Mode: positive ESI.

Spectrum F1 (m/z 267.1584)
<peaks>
267.1577(9999) C15H23O4+ precursor
209.1173(3222) C12H17O3+
249.1098(1417)
231.1474(1000)
167.1067(966) C10H15O2+
249.1454(927) C15H21O3+
163.1071(514)
251.1628(476)
207.1408(466)
210.1190(451)
</peaks>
Ion C15H23O4+, likely [M+H]+ of C15H22O4; structure open. Estimated probability 0.78. RT = 3.1 min.
Chance of each structure for C15H22O4 [M+H]+: CC1=COC2OC3(C)CCC4C(C)CCC1C24OO3 (0.34) | CC1COC(=O)C2C1CCC1(C)C(O)CCC(=O)C21 (0.05) | other (0.61)

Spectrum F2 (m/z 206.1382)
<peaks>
189.1122(9999) C9H17O4+
206.1413(2459)
171.1015(1656) C9H15O3+
97.0996(1495) C7H13+
139.0276(1302)
163.0768(1238)
95.0859(1189) C7H11+
173.0616(964)
177.0498(884)
172.1036(643)
</peaks>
[M+NH4]+ of C9H16O4, probably Azelaic acid, O=C(O)CCCCCCCC(=O)O. Class: Fatty Acyls. Estimated probability 0.81. RT = 3.1 min.
Chance of each structure for C9H16O4 [M+NH4]+: Azelaic acid, O=C(O)CCCCCCCC(=O)O (0.81) | other (0.19)

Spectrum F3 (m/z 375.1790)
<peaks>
211.1682(9999) C13H23O2+
189.1108(7421) C9H17O4+
193.1597(1958)
135.1183(1445)
125.0950(1189) C8H13O+
175.1500(1157)
171.0979(906)
212.1740(764)
221.1202(618)
119.0889(563)
</peaks>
Ion C21H27O6+, likely [M+H]+ of C21H26O6; structure open. A better scan would help confirm this. Estimated probability 0.78. RT = 3.1 min

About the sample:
Organism or sample type: Homo sapiens
Instrument: maXis
Preparation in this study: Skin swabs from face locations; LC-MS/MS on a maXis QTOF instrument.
Sample metadata: time: day 1, 4 hours after first use; material: facial skin swab; treatment: Colgate facial cleanser
Study: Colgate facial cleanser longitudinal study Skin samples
